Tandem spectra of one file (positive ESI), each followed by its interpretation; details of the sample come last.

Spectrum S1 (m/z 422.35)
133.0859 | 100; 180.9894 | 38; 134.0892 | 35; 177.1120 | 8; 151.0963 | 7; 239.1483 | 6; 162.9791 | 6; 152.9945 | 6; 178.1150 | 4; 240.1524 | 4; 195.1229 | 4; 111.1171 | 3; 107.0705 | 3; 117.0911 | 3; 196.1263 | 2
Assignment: By mass alone: 151.0963 C6H15O4+, 133.0859 C6H13O3+. Often a marker: 133.0859 (polyethylene glycol unit); isomers are possible. No formula scored well. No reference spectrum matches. Retention time: 367 s.

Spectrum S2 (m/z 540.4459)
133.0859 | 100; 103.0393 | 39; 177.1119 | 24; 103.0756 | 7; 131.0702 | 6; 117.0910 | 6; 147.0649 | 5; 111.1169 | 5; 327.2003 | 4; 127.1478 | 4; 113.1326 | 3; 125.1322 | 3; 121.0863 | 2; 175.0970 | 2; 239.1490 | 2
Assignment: By mass alone: 133.0859 C6H13O3+, 131.0702 C6H11O3+, 117.0910 C6H13O2+, 103.0756 C5H11O2+, 103.0393 C4H7O3+. Often a marker: 133.0859 (polyethylene glycol unit); isomers are possible. No formula scored well. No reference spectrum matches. Retention time: 368 s.

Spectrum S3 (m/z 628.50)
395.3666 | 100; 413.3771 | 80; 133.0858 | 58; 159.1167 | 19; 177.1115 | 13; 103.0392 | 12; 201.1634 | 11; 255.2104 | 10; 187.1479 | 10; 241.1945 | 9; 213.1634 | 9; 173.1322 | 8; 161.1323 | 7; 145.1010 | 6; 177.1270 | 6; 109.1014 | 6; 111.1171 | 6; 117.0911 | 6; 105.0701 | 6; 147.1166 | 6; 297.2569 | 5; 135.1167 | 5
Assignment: By mass alone: 173.1322 C13H17+, 161.1323 C12H17+, 159.1167 C12H15+, 147.1166 C11H15+, 145.1010 C11H13+, 133.0858 C6H13O3+, 117.0911 C6H13O2+, 111.1171 C8H15+, 109.1014 C8H13+, 105.0701 C8H9+, 103.0392 C4H7O3+. Often a marker: 133.0858 (polyethylene glycol unit); isomers are possible. No formula scored well. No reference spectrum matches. Retention time: 368 s.

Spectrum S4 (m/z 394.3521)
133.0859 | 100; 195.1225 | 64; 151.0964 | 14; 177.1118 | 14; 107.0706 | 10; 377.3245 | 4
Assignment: By mass alone: 151.0964 C6H15O4+, 133.0859 C6H13O3+, 107.0706 C4H11O3+. Often a marker: 133.0859 (polyethylene glycol unit); isomers are possible. No formula scored well. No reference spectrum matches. Retention time: 368 s.

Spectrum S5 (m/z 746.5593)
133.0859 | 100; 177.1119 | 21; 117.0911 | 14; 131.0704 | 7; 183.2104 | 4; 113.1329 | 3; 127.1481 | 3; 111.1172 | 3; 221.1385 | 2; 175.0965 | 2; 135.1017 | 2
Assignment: By mass alone: 133.0859 C6H13O3+, 131.0704 C6H11O3+, 117.0911 C6H13O2+. Often a marker: 133.0859 (polyethylene glycol unit); isomers are possible. No formula scored well. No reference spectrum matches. Retention time: 369 s.

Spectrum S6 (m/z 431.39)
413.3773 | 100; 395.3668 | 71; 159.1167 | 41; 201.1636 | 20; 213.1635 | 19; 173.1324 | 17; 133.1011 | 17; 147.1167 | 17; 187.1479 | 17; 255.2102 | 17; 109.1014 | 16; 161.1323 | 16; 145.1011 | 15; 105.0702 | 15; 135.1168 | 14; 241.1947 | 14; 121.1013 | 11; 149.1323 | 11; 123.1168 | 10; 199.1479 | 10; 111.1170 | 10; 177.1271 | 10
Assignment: By mass alone: 173.1324 C13H17+, 161.1323 C12H17+, 159.1167 C12H15+, 149.1323 C11H17+, 147.1167 C11H15+, 145.1011 C11H13+, 135.1168 C10H15+, 133.1011 C10H13+, 123.1168 C9H15+, 111.1170 C8H15+, 109.1014 C8H13+, 105.0702 C8H9+. No formula scored well. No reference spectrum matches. Retention time: 369 s.

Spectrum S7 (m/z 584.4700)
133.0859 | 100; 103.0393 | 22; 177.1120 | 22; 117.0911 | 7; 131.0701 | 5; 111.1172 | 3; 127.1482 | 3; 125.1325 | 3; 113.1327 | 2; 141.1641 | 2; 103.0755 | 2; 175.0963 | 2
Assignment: By mass alone: 133.0859 C6H13O3+, 117.0911 C6H13O2+, 103.0393 C4H7O3+. Often a marker: 133.0859 (polyethylene glycol unit); isomers are possible. No formula scored well. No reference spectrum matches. Retention time: 369 s.

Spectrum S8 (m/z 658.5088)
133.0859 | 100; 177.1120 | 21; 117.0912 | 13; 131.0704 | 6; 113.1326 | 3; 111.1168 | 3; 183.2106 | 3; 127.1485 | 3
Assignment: By mass alone: 133.0859 C6H13O3+, 131.0704 C6H11O3+, 117.0912 C6H13O2+. Often a marker: 133.0859 (polyethylene glycol unit); isomers are possible. No formula scored well. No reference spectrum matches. Retention time: 369 s.

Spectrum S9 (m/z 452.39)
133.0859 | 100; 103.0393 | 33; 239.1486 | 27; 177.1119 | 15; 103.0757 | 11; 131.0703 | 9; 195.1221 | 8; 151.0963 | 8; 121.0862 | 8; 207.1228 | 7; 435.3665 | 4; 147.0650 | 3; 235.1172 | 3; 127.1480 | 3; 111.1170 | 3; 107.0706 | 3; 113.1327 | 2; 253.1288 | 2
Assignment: By mass alone: 151.0963 C6H15O4+, 133.0859 C6H13O3+, 131.0703 C6H11O3+, 103.0757 C5H11O2+, 103.0393 C4H7O3+. Often a marker: 133.0859 (polyethylene glycol unit); isomers are possible. No formula scored well. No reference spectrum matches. Retention time: 370 s.

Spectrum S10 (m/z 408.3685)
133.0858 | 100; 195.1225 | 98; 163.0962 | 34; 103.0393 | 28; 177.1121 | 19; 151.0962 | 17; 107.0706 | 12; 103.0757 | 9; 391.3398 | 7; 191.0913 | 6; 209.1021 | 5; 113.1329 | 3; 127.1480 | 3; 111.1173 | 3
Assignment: By mass alone: 133.0858 C6H13O3+, 107.0706 C4H11O3+, 103.0757 C5H11O2+, 103.0393 C4H7O3+. Often a marker: 133.0858 (polyethylene glycol unit); isomers are possible. No formula scored well. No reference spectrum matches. Retention time: 371 s.

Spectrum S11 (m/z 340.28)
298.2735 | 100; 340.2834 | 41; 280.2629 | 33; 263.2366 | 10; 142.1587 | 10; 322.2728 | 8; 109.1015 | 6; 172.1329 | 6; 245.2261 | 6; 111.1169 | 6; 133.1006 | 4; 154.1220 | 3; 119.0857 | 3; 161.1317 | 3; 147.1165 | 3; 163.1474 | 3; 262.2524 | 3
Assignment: By mass alone: 142.1587 C9H20N+, 111.1169 C8H15+, 109.1015 C8H13+. No formula scored well. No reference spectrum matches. Retention time: 371 s.

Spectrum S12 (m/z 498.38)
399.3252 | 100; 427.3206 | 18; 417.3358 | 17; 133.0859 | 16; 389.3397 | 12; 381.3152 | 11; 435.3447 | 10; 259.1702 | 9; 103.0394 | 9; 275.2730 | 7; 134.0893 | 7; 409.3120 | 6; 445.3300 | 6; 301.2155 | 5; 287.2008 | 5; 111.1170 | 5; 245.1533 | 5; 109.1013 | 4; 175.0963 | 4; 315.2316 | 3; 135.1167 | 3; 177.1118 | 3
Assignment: By mass alone: 133.0859 C6H13O3+, 103.0394 C4H7O3+. Often a marker: 133.0859 (polyethylene glycol unit); isomers are possible. No formula scored well. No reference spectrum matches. Retention time: 372 s.

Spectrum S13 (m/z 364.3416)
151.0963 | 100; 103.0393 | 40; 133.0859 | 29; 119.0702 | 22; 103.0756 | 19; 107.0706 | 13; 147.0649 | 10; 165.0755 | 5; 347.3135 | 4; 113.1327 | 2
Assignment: By mass alone: 151.0963 C6H15O4+, 133.0859 C6H13O3+, 119.0702 C5H11O3+, 107.0706 C4H11O3+, 103.0756 C5H11O2+, 103.0393 C4H7O3+. Often a marker: 133.0859 (polyethylene glycol unit); isomers are possible. No formula scored well. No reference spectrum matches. Retention time: 373 s.

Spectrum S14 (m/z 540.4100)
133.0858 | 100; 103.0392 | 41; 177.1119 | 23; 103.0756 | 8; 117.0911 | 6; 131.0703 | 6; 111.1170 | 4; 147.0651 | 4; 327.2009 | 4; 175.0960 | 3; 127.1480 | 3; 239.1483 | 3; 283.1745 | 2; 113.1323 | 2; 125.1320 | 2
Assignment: By mass alone: 133.0858 C6H13O3+, 131.0703 C6H11O3+, 117.0911 C6H13O2+, 103.0756 C5H11O2+, 103.0392 C4H7O3+. Often a marker: 133.0858 (polyethylene glycol unit); isomers are possible. No formula scored well. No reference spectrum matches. Retention time: 373 s.

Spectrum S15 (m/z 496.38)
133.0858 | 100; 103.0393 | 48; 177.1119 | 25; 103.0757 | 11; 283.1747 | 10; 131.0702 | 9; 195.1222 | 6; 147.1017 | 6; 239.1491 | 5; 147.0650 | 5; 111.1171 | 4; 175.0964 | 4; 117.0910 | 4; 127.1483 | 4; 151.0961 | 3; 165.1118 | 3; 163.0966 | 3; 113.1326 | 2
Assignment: By mass alone: 147.1017 C7H15O3+, 133.0858 C6H13O3+, 131.0702 C6H11O3+, 103.0757 C5H11O2+, 103.0393 C4H7O3+. Often a marker: 133.0858 (polyethylene glycol unit); isomers are possible. No formula scored well. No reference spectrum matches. Retention time: 373 s.

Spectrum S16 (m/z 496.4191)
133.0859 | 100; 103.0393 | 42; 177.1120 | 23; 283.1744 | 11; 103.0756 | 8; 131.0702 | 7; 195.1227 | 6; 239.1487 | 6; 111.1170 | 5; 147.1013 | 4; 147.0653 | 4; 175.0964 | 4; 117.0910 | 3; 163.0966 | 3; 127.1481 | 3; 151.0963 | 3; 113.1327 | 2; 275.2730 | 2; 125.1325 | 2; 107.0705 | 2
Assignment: By mass alone: 133.0859 C6H13O3+, 131.0702 C6H11O3+, 103.0756 C5H11O2+, 103.0393 C4H7O3+. Often a marker: 133.0859 (polyethylene glycol unit); isomers are possible. No formula scored well. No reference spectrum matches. Retention time: 374 s.

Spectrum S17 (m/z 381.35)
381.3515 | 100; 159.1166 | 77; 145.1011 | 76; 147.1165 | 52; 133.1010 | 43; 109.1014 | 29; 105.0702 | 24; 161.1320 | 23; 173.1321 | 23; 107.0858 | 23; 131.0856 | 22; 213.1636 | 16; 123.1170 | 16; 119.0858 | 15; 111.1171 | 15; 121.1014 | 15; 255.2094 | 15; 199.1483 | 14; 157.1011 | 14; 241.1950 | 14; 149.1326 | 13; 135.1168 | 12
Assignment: By mass alone: 173.1321 C13H17+, 161.1320 C12H17+, 159.1166 C12H15+, 157.1011 C12H13+, 149.1326 C11H17+, 147.1165 C11H15+, 145.1011 C11H13+, 135.1168 C10H15+, 133.1010 C10H13+, 131.0856 C10H11+, 123.1170 C9H15+, 119.0858 C9H11+, 111.1171 C8H15+, 109.1014 C8H13+, 107.0858 C8H11+, 105.0702 C8H9+. No formula scored well. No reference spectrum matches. Retention time: 374 s.

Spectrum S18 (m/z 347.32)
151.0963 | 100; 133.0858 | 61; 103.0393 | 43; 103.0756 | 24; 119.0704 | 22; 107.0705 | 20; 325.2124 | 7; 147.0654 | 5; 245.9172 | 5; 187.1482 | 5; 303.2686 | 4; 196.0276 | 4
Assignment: By mass alone: 147.0654 C6H11O4+, 133.0858 C6H13O3+, 119.0704 C5H11O3+, 107.0705 C4H11O3+, 103.0756 C5H11O2+, 103.0393 C4H7O3+. Often a marker: 133.0858 (polyethylene glycol unit); isomers are possible. No formula scored well. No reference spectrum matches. Retention time: 375 s.

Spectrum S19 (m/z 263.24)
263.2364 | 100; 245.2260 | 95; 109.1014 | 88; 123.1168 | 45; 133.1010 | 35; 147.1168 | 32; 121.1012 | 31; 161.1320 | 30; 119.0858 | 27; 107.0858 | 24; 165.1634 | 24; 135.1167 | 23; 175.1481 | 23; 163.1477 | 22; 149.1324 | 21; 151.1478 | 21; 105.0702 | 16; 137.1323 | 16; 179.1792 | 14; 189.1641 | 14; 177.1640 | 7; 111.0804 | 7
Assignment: No formula scored well. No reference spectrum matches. Retention time: 375 s.

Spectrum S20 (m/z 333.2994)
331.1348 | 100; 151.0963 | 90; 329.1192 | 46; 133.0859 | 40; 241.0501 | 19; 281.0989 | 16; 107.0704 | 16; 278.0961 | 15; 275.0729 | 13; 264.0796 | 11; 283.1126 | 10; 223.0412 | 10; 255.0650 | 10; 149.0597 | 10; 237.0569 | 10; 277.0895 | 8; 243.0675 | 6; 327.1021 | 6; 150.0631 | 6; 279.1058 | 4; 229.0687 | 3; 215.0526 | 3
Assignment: By mass alone: 151.0963 C6H15O4+, 133.0859 C6H13O3+, 107.0704 C4H11O3+. Often a marker: 133.0859 (polyethylene glycol unit); isomers are possible. No formula scored well. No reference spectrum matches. Retention time: 377 s.

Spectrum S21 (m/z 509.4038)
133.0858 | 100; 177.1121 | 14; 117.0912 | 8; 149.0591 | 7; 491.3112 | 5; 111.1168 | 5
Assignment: By mass alone: 133.0858 C6H13O3+, 117.0912 C6H13O2+. Often a marker: 133.0858 (polyethylene glycol unit); isomers are possible. No formula scored well. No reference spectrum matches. Retention time: 377 s.

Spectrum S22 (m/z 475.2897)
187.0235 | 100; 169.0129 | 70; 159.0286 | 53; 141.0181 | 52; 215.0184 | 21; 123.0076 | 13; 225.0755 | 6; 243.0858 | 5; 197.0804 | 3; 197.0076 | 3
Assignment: By mass alone: 159.0286 C6H7O5+, 141.0181 C6H5O4+. No formula scored well. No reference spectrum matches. Retention time: 378 s.

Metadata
Organisms in the study include: Homo sapiens, Felis catus
Instrument: qExactive
Sample: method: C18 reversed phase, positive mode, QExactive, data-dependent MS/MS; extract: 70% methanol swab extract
Project: Fermentation Festival Samples GNPS
Keywords: Fermentation
